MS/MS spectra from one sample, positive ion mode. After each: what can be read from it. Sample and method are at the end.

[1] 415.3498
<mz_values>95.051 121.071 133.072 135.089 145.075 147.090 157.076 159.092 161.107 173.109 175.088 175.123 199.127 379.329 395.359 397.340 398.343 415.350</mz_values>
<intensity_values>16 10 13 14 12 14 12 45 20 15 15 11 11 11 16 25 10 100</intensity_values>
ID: Fragments with one fitting formula: 161.107 C10H13N2+, 159.092 C10H11N2+, 157.076 C10H9N2+. Possible markers: 159.092 (tryptophan immonium). Formula: undetermined. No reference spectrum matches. Retention 6.8 min.

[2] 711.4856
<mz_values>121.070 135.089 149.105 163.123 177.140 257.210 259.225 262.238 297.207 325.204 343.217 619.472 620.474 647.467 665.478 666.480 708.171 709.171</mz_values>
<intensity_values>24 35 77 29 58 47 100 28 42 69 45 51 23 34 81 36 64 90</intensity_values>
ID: Neutral losses: CH2O2 to 665.478, CH2O2 + H2O to 647.467. Fragments with one fitting formula: 163.123 C10H15N2+. Formula: undetermined. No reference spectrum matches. Retention 6.9 min.

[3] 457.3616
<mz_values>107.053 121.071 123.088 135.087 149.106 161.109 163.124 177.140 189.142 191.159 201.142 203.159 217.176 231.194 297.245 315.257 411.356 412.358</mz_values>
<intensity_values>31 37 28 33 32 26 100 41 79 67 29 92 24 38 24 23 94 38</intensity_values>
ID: Neutral losses: CH2O2 to 411.356. Formula: undetermined. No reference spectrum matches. Retention 5.9 min.

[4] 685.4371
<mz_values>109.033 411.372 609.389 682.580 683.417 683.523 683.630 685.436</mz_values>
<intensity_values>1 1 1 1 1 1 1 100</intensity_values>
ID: Composition C42H63NaO4P+; not identified further. This ion alone may not settle the call. Retention 8.3 min.

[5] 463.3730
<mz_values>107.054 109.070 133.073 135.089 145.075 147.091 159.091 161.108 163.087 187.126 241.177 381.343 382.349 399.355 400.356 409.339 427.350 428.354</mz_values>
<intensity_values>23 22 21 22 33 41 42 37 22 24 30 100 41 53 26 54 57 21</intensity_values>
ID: Neutral losses: CH2O2 + H2O to 399.355. Fragments with one fitting formula: 161.108 C10H13N2+. Formula: undetermined. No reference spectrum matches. Retention 6.6 min.

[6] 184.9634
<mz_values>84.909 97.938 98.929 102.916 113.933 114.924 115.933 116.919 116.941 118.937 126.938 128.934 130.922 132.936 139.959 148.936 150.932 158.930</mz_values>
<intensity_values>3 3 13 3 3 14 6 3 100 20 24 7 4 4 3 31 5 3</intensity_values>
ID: Reads as inorganic or metal-containing ion. Retention 9.4 min.

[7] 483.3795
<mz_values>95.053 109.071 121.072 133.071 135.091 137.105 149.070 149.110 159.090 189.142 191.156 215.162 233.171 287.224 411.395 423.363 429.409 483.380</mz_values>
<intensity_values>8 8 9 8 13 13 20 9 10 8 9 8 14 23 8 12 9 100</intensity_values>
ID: Fragments with one fitting formula: 135.091 C8H11N2+. Formula: undetermined. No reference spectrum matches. Retention 7.1 min.

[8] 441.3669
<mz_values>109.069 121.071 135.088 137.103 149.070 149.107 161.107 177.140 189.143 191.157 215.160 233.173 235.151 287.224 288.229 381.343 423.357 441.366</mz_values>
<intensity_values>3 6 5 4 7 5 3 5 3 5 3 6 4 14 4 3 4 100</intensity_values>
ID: Neutral losses: H2O to 423.357. Fragments with one fitting formula: 161.107 C10H13N2+, 149.107 C9H13N2+. Formula: undetermined. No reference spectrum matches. Retention 6.6 min.

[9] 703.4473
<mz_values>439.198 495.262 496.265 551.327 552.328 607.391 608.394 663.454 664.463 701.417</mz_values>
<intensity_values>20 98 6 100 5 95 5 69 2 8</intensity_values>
<label>"" "C28H41NaO4P+" "" "" "" "C38H56O4P+" "" "C42H64O4P+" "" ""</label>
ID: Best ion formula, uncertain: C42H65NaO5P+. Retention 8.4 min.

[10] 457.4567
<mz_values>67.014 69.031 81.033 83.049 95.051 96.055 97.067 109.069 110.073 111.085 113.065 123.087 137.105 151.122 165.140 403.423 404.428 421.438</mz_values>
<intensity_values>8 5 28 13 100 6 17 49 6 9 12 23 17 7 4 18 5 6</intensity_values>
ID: Neutral losses: 3 H2O to 403.423. Fragments with one fitting formula: 83.049 C5H7O+, 81.033 C5H5O+. Formula: undetermined. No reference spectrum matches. Retention 7.3 min.

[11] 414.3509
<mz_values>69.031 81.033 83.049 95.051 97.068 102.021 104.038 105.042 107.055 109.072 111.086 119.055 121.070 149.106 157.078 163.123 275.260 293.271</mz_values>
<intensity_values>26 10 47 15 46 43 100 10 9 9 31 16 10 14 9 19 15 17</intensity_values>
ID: Fragments with one fitting formula: 163.123 C10H15N2+, 83.049 C5H7O+. Formula: undetermined. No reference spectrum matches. Retention 6.1 min.

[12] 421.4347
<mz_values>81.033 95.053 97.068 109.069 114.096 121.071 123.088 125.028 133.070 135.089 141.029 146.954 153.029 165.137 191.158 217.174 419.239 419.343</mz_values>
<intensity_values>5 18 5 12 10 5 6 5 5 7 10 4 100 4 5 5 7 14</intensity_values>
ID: Fragments with one fitting formula: 141.029 C5H5N2O3+, 81.033 C5H5O+. Formula: undetermined. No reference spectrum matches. Retention 7.3 min.

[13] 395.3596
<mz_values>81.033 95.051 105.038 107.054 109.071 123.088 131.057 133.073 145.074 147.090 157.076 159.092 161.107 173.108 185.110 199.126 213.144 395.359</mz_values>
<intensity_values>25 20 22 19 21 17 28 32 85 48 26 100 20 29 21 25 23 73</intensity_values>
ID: Fragments with one fitting formula: 173.108 C11H13N2+, 161.107 C10H13N2+, 159.092 C10H11N2+, 157.076 C10H9N2+, 81.033 C5H5O+. Possible markers: 159.092 (tryptophan immonium). Formula: undetermined. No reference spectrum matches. Retention 6.8 min.

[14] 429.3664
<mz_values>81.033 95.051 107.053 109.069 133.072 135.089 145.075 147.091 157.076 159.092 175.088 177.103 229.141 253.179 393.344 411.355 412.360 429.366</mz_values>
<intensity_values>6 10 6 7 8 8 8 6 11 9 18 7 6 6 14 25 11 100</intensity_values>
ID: Neutral losses: H2O to 411.355, 2 H2O to 393.344. Fragments with one fitting formula: 159.092 C10H11N2+, 157.076 C10H9N2+. Possible markers: 159.092 (tryptophan immonium). Formula: undetermined. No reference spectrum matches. Retention 6.9 min.

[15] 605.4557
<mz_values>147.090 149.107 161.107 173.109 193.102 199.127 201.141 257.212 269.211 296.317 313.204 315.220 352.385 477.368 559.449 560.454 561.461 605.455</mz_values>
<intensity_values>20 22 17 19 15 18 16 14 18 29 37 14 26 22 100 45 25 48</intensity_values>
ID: Neutral losses: CH2O2 to 559.449. Fragments with one fitting formula: 149.107 C9H13N2+. Formula: undetermined. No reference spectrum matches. Retention 6.7 min.

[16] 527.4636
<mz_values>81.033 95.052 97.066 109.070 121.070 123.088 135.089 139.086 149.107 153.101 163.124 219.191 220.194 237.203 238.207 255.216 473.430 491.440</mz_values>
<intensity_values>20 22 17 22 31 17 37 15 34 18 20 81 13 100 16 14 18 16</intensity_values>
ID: Fragments with one fitting formula: 149.107 C9H13N2+. Formula: undetermined. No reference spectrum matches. Retention 7.0 min.

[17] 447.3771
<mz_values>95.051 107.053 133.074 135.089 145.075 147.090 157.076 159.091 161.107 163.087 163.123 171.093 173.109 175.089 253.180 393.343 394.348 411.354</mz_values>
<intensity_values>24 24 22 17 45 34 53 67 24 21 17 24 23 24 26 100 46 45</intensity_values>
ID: Fragments with one fitting formula: 163.123 C10H15N2+, 161.107 C10H13N2+, 159.091 C10H11N2+, 157.076 C10H9N2+. Possible markers: 159.091 (tryptophan immonium). Formula: undetermined. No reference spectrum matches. Retention 7.1 min.

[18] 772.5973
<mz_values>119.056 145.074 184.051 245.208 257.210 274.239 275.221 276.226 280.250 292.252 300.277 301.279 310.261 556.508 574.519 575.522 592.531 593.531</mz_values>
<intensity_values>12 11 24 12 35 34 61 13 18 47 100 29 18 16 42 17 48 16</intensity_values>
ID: Neutral losses: C6H12O6 to 592.531. Formula: undetermined. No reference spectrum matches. Retention 6.7 min.

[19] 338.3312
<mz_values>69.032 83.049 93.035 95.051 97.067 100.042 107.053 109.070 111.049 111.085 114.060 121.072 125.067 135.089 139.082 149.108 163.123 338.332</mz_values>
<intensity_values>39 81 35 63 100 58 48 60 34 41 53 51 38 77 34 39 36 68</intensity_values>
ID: Fragments with one fitting formula: 83.049 C5H7O+. Formula: undetermined. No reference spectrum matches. Retention 6.8 min.

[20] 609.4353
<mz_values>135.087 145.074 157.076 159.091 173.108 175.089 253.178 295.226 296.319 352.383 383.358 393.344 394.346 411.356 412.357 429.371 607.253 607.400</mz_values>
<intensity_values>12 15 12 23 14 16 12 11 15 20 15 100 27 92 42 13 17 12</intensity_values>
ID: Neutral losses: C6H12O6 to 429.371. Fragments with one fitting formula: 157.076 C10H9N2+. Formula: undetermined. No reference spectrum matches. Retention 6.1 min.

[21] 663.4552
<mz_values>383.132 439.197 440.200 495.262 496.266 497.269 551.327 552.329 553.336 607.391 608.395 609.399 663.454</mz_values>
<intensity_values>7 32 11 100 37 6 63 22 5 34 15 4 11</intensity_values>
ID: Composition C42H64O4P+; not identified further. This scan alone may not settle the call. Retention 8.3 min.

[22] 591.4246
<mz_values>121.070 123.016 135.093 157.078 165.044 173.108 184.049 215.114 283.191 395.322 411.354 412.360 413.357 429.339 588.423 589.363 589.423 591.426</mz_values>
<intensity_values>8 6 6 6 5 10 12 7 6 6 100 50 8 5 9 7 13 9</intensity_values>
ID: Best ion formula, uncertain: C35H59O7+. This scan alone may not settle the call. Much of the strong signal is not assigned to this ion. Retention 6.1 min.

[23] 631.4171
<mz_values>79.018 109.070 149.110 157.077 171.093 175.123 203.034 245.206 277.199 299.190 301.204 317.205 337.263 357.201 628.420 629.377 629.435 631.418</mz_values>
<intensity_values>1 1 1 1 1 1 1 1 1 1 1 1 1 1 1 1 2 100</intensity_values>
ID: Best ion formula, uncertain: C35H60NaO8+. This scan alone may not settle the call. Retention 6.1 min.

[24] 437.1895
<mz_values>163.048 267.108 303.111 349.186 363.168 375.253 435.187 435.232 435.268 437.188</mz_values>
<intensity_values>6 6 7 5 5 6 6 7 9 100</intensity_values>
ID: Best ion formula, uncertain: C25H29N2O3S+. This scan alone may not settle the call. Retention 8.8 min.

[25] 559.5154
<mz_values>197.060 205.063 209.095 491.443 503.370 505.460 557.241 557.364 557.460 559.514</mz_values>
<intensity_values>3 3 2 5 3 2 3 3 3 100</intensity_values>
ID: Reads as inorganic or metal-containing ion. This scan alone may not settle the call. Retention 8.7 min.

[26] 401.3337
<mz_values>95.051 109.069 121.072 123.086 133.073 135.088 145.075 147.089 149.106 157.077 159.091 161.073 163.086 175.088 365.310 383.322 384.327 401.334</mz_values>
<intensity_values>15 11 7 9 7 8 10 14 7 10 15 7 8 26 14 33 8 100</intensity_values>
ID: Neutral losses: H2O to 383.322. Formula: undetermined. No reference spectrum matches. Retention 6.7 min.

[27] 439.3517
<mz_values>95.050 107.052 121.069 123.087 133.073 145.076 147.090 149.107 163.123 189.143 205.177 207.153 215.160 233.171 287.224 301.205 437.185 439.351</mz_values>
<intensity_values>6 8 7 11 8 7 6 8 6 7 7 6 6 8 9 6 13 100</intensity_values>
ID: Fragments with one fitting formula: 163.123 C10H15N2+, 145.076 C9H9N2+. Formula: undetermined. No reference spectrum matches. Retention 6.7 min.

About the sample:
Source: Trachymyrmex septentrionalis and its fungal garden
MS platform: impact HD
Sample: latitude and longitude as deposited: 39.87 N, 74.53 W; extract: dichloromethane:methanol 2:1; material: fungus garden
Study: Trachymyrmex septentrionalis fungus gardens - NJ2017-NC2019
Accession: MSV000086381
